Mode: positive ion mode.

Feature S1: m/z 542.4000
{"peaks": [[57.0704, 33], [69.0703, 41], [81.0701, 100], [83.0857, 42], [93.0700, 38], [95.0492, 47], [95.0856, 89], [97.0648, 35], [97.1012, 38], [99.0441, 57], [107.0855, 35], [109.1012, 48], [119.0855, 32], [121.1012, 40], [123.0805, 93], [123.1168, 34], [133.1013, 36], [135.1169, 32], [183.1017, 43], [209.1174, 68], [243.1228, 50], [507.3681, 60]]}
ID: Small ions: 123.1168 C9H15+, 119.0855 C9H11+, 109.1012 C8H13+, 107.0855 C8H11+, 97.1012 C7H13+, 95.0856 C7H11+, 93.0700 C7H9+, 83.0857 C6H11+, 81.0701 C6H9+, 69.0703 C5H9+, 57.0704 C4H9+. Formula: undetermined. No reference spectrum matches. Retention 5.8 min.

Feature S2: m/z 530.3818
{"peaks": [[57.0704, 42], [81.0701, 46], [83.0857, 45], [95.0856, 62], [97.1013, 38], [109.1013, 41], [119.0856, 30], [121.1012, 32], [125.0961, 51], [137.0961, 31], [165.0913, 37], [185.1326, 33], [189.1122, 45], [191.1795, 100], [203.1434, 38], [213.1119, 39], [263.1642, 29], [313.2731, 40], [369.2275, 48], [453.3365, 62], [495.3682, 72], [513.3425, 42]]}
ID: Tentative composition C32H52NO5+. Confidence 0.56. Retention 5.8 min.
Peaks: 57.0704 C4H9+; 81.0701 C6H9+; 83.0857 C6H11+; 95.0856 C7H11+; 97.1013 C7H13+; 109.1013 C8H13+; 119.0856 C9H11+; 137.0961 C9H13O+; 165.0913 C10H13O2+; 185.1326 C14H17+; 189.1122 C9H17O4+; 191.1795 C14H23+; 203.1434 C14H19O+; 213.1119 C11H17O4+; 263.1642 C16H23O3+; 313.2731 C19H37O3+; 369.2275 C23H31NO3+•; 453.3365 C30H45O3+ (loss of C2H7NO2); 495.3682 C32H49NO3+•

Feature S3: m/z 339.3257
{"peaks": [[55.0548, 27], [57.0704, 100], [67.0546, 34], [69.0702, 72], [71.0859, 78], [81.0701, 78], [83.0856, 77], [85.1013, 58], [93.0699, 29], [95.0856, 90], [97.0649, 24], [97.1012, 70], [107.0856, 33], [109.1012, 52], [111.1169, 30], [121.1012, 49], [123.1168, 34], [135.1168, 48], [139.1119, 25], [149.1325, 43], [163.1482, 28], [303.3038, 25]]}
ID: [M+H-H2O]+ of C22H44O3; a weak lead is 8-hydroxydocosanoic acid, CCCCCCCCCCCCCCC(O)CCCCCCC(=O)O or something close to it. Class: Fatty Acyls. Confidence 0.51. Retention 5.8 min.
Peaks: 55.0548 C4H7+; 57.0704 C4H9+; 67.0546 C5H7+; 69.0702 C5H9+; 71.0859 C5H11+; 81.0701 C6H9+; 83.0856 C6H11+; 85.1013 C6H13+; 93.0699 C7H9+; 95.0856 C7H11+; 97.0649 C6H9O+; 97.1012 C7H13+; 107.0856 C8H11+; 109.1012 C8H13+; 111.1169 C8H15+; 123.1168 C9H15+; 139.1119 C9H15O+; 149.1325 C11H17+; 163.1482 C12H19+; 303.3038 C22H39+ (loss of 2 H2O)

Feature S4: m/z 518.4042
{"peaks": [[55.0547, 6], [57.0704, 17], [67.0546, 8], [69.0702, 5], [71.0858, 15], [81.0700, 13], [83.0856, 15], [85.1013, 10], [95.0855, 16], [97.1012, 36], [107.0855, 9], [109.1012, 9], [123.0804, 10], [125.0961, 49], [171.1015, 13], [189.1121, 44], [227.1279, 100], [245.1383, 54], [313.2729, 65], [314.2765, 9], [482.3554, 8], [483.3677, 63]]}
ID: Tentative composition C28H56NO7+. Retention 5.8 min.
Peaks: 55.0547 C4H7+; 57.0704 C4H9+; 67.0546 C5H7+; 69.0702 C5H9+; 71.0858 C5H11+; 81.0700 C6H9+; 83.0856 C6H11+; 85.1013 C6H13+; 95.0855 C7H11+; 97.1012 C7H13+; 107.0855 C8H11+; 109.1012 C8H13+; 171.1015 C9H15O3+; 189.1121 C9H17O4+; 227.1279 C12H19O4+; 245.1383 C12H21O5+; 313.2729 C19H37O3+; 483.3677 C28H51O6+ (loss of H2O + NH3)

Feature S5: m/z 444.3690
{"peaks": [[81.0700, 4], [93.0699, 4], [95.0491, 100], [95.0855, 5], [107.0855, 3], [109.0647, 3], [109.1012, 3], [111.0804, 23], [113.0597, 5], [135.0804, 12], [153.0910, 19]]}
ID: Tentative composition C25H50NO5+. Confidence 0.69. Retention 5.8 min.
Peaks: 81.0700 C6H9+; 93.0699 C7H9+; 95.0491 C6H7O+; 95.0855 C7H11+; 111.0804 C7H11O+; 113.0597 C6H9O2+; 153.0910 C9H13O2+

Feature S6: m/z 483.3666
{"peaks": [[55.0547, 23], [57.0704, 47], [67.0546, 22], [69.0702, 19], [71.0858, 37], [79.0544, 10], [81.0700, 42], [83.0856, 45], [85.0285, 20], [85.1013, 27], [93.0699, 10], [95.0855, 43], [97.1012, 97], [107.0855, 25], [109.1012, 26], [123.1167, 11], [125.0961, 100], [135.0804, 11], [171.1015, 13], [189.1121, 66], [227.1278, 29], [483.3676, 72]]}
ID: Tentative composition C28H51O6+. Possibly formed in the source. Confidence 0.87. Retention 5.8 min.
Peaks: 55.0547 C4H7+; 57.0704 C4H9+; 67.0546 C5H7+; 69.0702 C5H9+; 71.0858 C5H11+; 79.0544 C6H7+; 81.0700 C6H9+; 83.0856 C6H11+; 85.0285 C4H5O2+; 85.1013 C6H13+; 93.0699 C7H9+; 95.0855 C7H11+; 97.1012 C7H13+; 107.0855 C8H11+; 109.1012 C8H13+; 123.1167 C9H15+; 171.1015 C9H15O3+; 189.1121 C9H17O4+; 227.1278 C12H19O4+; 483.3676 precursor

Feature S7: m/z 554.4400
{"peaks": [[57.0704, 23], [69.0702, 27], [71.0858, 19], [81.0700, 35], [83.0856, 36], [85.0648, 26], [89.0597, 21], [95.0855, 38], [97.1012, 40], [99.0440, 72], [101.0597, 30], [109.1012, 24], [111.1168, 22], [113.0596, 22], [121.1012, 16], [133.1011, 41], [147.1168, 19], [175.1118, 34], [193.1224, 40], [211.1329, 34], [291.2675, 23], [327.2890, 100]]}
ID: Ion C32H60NO6+, likely [M+NH4]+ of C32H56O6; structure open. A better scan would help confirm this. Confidence 0.84. Retention 5.8 min.
Peaks: 57.0704 C4H9+; 69.0702 C5H9+; 71.0858 C5H11+; 81.0700 C6H9+; 83.0856 C6H11+; 85.0648 C5H9O+; 95.0855 C7H11+; 97.1012 C7H13+; 99.0440 C5H7O2+; 101.0597 C5H9O2+; 109.1012 C8H13+; 111.1168 C8H15+; 113.0596 C6H9O2+; 147.1168 C11H15+; 175.1118 C12H15O+; 193.1224 C12H17O2+; 211.1329 C12H19O3+; 291.2675 C20H35O+; 327.2890 C20H39O3+

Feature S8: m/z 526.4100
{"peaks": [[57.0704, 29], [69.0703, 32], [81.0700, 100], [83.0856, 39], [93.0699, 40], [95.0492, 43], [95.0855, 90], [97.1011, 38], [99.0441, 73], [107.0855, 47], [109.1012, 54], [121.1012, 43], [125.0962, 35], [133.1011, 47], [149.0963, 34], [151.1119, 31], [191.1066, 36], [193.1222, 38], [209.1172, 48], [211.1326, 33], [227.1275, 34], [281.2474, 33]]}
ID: Ion C30H56NO6+, likely [M+NH4]+ of C30H52O6; structure open. Confidence 0.88. Retention 5.8 min.
Peaks: 57.0704 C4H9+; 69.0703 C5H9+; 81.0700 C6H9+; 83.0856 C6H11+; 93.0699 C7H9+; 95.0492 C6H7O+; 95.0855 C7H11+; 97.1011 C7H13+; 99.0441 C5H7O2+; 107.0855 C8H11+; 109.1012 C8H13+; 151.1119 C10H15O+; 191.1066 C12H15O2+; 193.1222 C12H17O2+; 209.1172 C12H17O3+; 211.1326 C12H19O3+; 227.1275 C12H19O4+; 281.2474 C18H33O2+

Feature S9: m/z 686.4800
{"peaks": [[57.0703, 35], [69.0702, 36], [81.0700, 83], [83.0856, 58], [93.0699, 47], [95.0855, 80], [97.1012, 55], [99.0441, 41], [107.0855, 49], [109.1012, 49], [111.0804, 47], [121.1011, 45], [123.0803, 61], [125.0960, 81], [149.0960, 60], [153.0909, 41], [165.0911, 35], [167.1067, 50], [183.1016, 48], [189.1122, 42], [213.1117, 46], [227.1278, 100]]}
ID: Tentative composition C37H68NO10+. Retention 5.8 min.
Peaks: 57.0703 C4H9+; 69.0702 C5H9+; 81.0700 C6H9+; 83.0856 C6H11+; 93.0699 C7H9+; 95.0855 C7H11+; 97.1012 C7H13+; 99.0441 C5H7O2+; 107.0855 C8H11+; 109.1012 C8H13+; 111.0804 C7H11O+; 153.0909 C9H13O2+; 165.0911 C10H13O2+; 167.1067 C10H15O2+; 183.1016 C10H15O3+; 189.1122 C9H17O4+; 213.1117 C11H17O4+; 227.1278 C12H19O4+

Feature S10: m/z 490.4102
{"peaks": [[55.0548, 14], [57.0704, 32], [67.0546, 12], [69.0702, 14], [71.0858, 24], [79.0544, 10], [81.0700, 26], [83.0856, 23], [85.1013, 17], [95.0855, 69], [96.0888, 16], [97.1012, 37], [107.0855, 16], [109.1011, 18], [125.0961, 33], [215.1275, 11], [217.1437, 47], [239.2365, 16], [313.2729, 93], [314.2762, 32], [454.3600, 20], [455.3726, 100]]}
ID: Tentative composition C27H56NO6+. Retention 5.8 min.
Peaks: 55.0548 C4H7+; 57.0704 C4H9+; 67.0546 C5H7+; 69.0702 C5H9+; 71.0858 C5H11+; 79.0544 C6H7+; 81.0700 C6H9+; 83.0856 C6H11+; 85.1013 C6H13+; 95.0855 C7H11+; 97.1012 C7H13+; 107.0855 C8H11+; 109.1011 C8H13+; 215.1275 C11H19O4+; 217.1437 C11H21O4+; 239.2365 C16H31O+; 313.2729 C19H37O3+; 455.3726 C27H51O5+ (loss of H2O + NH3)

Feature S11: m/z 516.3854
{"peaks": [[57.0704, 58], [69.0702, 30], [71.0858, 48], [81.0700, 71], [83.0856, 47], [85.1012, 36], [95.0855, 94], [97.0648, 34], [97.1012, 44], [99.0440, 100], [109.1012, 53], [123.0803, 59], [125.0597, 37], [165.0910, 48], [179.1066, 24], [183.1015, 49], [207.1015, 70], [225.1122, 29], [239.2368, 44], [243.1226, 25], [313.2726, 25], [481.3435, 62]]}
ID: Ion C28H54NO7+, likely [M+NH4]+ of C28H50O7; structure open. Confidence 0.81. Retention 5.8 min.
Peaks: 57.0704 C4H9+; 69.0702 C5H9+; 71.0858 C5H11+; 81.0700 C6H9+; 83.0856 C6H11+; 85.1012 C6H13+; 95.0855 C7H11+; 97.0648 C6H9O+; 97.1012 C7H13+; 99.0440 C5H7O2+; 109.1012 C8H13+; 125.0597 C7H9O2+; 165.0910 C10H13O2+; 179.1066 C11H15O2+; 183.1015 C10H15O3+; 207.1015 C12H15O3+; 225.1122 C12H17O4+; 239.2368 C16H31O+; 243.1226 C12H19O5+; 313.2726 C19H37O3+

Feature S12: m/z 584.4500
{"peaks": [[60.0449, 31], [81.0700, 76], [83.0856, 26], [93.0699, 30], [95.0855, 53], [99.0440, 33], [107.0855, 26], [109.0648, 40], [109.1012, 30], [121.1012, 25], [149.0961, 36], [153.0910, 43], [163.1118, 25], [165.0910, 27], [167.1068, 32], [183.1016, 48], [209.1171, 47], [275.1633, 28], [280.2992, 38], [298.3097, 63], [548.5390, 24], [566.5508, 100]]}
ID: Ion formula C33H62NO7+; adduct and structure open. Confidence 0.93. Retention 5.9 min.
Peaks: 81.0700 C6H9+; 83.0856 C6H11+; 93.0699 C7H9+; 95.0855 C7H11+; 99.0440 C5H7O2+; 107.0855 C8H11+; 109.0648 C7H9O+; 109.1012 C8H13+; 153.0910 C9H13O2+; 163.1118 C11H15O+; 165.0910 C10H13O2+; 167.1068 C10H15O2+; 183.1016 C10H15O3+; 209.1171 C12H17O3+; 275.1633 C17H23O3+; 280.2992 C19H38N+; 298.3097 C19H40NO+

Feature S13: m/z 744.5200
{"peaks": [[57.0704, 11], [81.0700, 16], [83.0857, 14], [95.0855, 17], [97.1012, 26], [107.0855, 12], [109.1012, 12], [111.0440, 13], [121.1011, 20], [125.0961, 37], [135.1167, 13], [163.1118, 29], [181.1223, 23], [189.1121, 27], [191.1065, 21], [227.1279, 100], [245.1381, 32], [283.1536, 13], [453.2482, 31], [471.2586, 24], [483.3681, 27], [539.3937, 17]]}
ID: Tentative composition C40H74NO11+. Retention 5.9 min.
Peaks: 57.0704 C4H9+; 81.0700 C6H9+; 83.0857 C6H11+; 95.0855 C7H11+; 97.1012 C7H13+; 107.0855 C8H11+; 109.1012 C8H13+; 111.0440 C6H7O2+; 163.1118 C11H15O+; 181.1223 C11H17O2+; 189.1121 C9H17O4+; 191.1065 C12H15O2+; 227.1279 C12H19O4+; 245.1381 C12H21O5+; 283.1536 C15H23O5+; 471.2586 C24H39O9+; 483.3681 C28H51O6+; 539.3937 C31H55O7+

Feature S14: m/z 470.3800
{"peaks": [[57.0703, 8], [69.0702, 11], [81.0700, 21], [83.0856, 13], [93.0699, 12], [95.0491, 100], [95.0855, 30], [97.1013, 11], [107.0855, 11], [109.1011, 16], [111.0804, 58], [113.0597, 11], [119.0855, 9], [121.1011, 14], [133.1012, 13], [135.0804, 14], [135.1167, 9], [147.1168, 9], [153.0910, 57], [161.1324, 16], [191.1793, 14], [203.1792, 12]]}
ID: Tentative composition C27H52NO5+. Another ion of the same compound would help confirm this. Confidence 0.64. Retention 5.9 min.
Peaks: 57.0703 C4H9+; 69.0702 C5H9+; 81.0700 C6H9+; 83.0856 C6H11+; 93.0699 C7H9+; 95.0491 C6H7O+; 95.0855 C7H11+; 97.1013 C7H13+; 107.0855 C8H11+; 109.1011 C8H13+; 111.0804 C7H11O+; 113.0597 C6H9O2+; 119.0855 C9H11+; 147.1168 C11H15+; 153.0910 C9H13O2+; 161.1324 C12H17+; 191.1793 C14H23+; 203.1792 C15H23+

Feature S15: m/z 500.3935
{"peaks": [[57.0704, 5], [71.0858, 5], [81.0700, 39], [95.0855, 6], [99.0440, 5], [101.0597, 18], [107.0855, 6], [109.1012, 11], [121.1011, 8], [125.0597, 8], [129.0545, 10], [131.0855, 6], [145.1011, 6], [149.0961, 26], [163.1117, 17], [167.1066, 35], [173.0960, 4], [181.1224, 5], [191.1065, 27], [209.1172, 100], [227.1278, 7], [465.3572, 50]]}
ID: Ion C28H54NO6+, likely [M+NH4]+ of C28H50O6; structure open. A better scan would help confirm this. Confidence 0.85. Retention 5.9 min.
Peaks: 57.0704 C4H9+; 71.0858 C5H11+; 81.0700 C6H9+; 95.0855 C7H11+; 99.0440 C5H7O2+; 101.0597 C5H9O2+; 107.0855 C8H11+; 109.1012 C8H13+; 125.0597 C7H9O2+; 129.0545 C6H9O3+; 131.0855 C10H11+; 145.1011 C11H13+; 163.1117 C11H15O+; 167.1066 C10H15O2+; 173.0960 C12H13O+; 181.1224 C11H17O2+; 191.1065 C12H15O2+; 209.1172 C12H17O3+; 227.1278 C12H19O4+; 465.3572 C28H49O5+ (loss of H2O + NH3)

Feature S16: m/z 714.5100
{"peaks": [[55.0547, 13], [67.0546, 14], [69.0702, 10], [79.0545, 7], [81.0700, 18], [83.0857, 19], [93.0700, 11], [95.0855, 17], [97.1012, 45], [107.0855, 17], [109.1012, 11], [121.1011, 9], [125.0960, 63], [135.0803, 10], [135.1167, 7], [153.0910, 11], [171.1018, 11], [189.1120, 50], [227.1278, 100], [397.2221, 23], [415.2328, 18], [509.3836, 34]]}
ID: Tentative composition C39H72NO10+. Retention 5.9 min.
Peaks: 55.0547 C4H7+; 67.0546 C5H7+; 69.0702 C5H9+; 79.0545 C6H7+; 81.0700 C6H9+; 83.0857 C6H11+; 93.0700 C7H9+; 95.0855 C7H11+; 97.1012 C7H13+; 107.0855 C8H11+; 109.1012 C8H13+; 153.0910 C9H13O2+; 171.1018 C9H15O3+; 189.1120 C9H17O4+; 227.1278 C12H19O4+; 397.2221 C21H33O7+; 415.2328 C21H35O8+; 509.3836 C30H53O6+

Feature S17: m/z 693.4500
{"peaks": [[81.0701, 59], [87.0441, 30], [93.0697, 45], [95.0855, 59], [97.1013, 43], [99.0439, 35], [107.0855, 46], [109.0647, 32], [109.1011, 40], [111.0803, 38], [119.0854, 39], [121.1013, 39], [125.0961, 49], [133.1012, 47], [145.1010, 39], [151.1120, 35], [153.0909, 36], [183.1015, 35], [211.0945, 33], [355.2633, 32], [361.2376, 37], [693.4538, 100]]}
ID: Tentative composition C37H66NaO10+. Retention 5.9 min.
Peaks: 81.0701 C6H9+; 87.0441 C4H7O2+; 93.0697 C7H9+; 95.0855 C7H11+; 97.1013 C7H13+; 99.0439 C5H7O2+; 107.0855 C8H11+; 109.0647 C7H9O+; 109.1011 C8H13+; 111.0803 C7H11O+; 119.0854 C9H11+; 145.1010 C11H13+; 151.1120 C10H15O+; 153.0909 C9H13O2+; 183.1015 C10H15O3+; 211.0945 C9H16NaO4+; 355.2633 C24H35O2+; 361.2376 C22H33O4+; 693.4538 precursor

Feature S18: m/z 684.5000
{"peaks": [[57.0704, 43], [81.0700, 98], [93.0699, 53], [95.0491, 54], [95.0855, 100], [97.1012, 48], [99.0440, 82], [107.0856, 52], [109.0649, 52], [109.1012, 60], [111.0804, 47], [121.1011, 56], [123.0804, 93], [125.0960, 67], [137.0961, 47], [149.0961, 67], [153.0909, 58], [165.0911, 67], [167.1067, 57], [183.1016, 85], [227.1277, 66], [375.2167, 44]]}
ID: Tentative composition C38H70NO9+. Another ion of the same compound would help confirm this. Confidence 0.61. Retention 5.9 min.
Peaks: 57.0704 C4H9+; 81.0700 C6H9+; 93.0699 C7H9+; 95.0491 C6H7O+; 95.0855 C7H11+; 97.1012 C7H13+; 99.0440 C5H7O2+; 107.0856 C8H11+; 109.0649 C7H9O+; 109.1012 C8H13+; 111.0804 C7H11O+; 137.0961 C9H13O+; 153.0909 C9H13O2+; 165.0911 C10H13O2+; 167.1067 C10H15O2+; 183.1016 C10H15O3+; 227.1277 C12H19O4+; 375.2167 C22H31O5+

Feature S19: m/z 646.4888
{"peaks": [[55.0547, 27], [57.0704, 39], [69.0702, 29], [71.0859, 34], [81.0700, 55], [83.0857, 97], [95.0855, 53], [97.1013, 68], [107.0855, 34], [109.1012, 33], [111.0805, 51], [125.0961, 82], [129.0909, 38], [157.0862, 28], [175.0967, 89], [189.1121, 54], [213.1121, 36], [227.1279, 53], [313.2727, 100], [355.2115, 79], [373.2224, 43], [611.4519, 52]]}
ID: Tentative composition C35H68NO9+. Retention 5.9 min.
Peaks: 55.0547 C4H7+; 57.0704 C4H9+; 69.0702 C5H9+; 71.0859 C5H11+; 81.0700 C6H9+; 83.0857 C6H11+; 95.0855 C7H11+; 97.1013 C7H13+; 107.0855 C8H11+; 109.1012 C8H13+; 111.0805 C7H11O+; 129.0909 C7H13O2+; 157.0862 C8H13O3+; 175.0967 C8H15O4+; 189.1121 C9H17O4+; 213.1121 C11H17O4+; 227.1279 C12H19O4+; 313.2727 C19H37O3+; 355.2115 C19H31O6+; 373.2224 C19H33O7+; 611.4519 C35H63O8+ (loss of H2O + NH3)

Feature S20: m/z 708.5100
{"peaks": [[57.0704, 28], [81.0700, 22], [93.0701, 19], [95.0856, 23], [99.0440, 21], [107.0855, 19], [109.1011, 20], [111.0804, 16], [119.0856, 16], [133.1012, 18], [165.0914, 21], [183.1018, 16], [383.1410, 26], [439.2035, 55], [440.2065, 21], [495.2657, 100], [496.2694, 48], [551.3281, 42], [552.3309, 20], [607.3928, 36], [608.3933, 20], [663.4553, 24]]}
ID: Mass differences fit C2H7N to 663.4553. Small ions: 119.0856 C9H11+, 109.1011 C8H13+, 107.0855 C8H11+, 95.0856 C7H11+, 93.0701 C7H9+, 81.0700 C6H9+, 57.0704 C4H9+. Candidate ion formulas, none certain: C37H76NO7P2+ 0.13. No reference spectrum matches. Retention 6.0 min.

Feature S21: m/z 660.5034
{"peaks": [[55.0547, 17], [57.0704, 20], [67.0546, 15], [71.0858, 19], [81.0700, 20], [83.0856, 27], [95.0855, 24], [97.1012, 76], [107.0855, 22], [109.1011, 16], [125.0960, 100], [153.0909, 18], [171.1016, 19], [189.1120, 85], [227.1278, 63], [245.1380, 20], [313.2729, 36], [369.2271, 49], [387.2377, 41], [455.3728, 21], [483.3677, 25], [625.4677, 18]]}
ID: Tentative composition C36H70NO9+. Retention 6.0 min.
Peaks: 55.0547 C4H7+; 57.0704 C4H9+; 67.0546 C5H7+; 71.0858 C5H11+; 81.0700 C6H9+; 83.0856 C6H11+; 95.0855 C7H11+; 97.1012 C7H13+; 107.0855 C8H11+; 109.1011 C8H13+; 153.0909 C9H13O2+; 171.1016 C9H15O3+; 189.1120 C9H17O4+; 227.1278 C12H19O4+; 245.1380 C12H21O5+; 313.2729 C19H37O3+; 387.2377 C20H35O7+; 455.3728 C27H51O5+; 483.3677 C28H51O6+; 625.4677 C36H65O8+ (loss of H2O + NH3)

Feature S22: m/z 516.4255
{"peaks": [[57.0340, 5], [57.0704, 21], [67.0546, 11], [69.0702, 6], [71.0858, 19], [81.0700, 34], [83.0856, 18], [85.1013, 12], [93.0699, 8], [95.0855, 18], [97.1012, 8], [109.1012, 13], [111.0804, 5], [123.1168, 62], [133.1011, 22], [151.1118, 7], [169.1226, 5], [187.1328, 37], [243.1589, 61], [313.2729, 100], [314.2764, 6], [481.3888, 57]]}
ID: Tentative composition C29H58NO6+. Retention 6.0 min.
Peaks: 57.0340 C3H5O+; 57.0704 C4H9+; 67.0546 C5H7+; 69.0702 C5H9+; 71.0858 C5H11+; 81.0700 C6H9+; 83.0856 C6H11+; 85.1013 C6H13+; 93.0699 C7H9+; 95.0855 C7H11+; 97.1012 C7H13+; 109.1012 C8H13+; 111.0804 C7H11O+; 123.1168 C9H15+; 151.1118 C10H15O+; 169.1226 C10H17O2+; 187.1328 C10H19O3+; 243.1589 C13H23O4+; 313.2729 C19H37O3+; 481.3888 C29H53O5+ (loss of H2O + NH3)

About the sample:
Source: Homo sapiens
MS platform: Q Exactive
Preparation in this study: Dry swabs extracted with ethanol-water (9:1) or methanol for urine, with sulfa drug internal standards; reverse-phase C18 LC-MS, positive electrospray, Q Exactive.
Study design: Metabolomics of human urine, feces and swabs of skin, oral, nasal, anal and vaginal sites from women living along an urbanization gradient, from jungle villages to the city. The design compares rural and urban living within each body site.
Clinical group: healthy
Material: feces
Method: C18 positive ESI, Q Exactive
Extract: ethanol-water (9:1)
Title: Amerindians UrbanizationGradient
Accession: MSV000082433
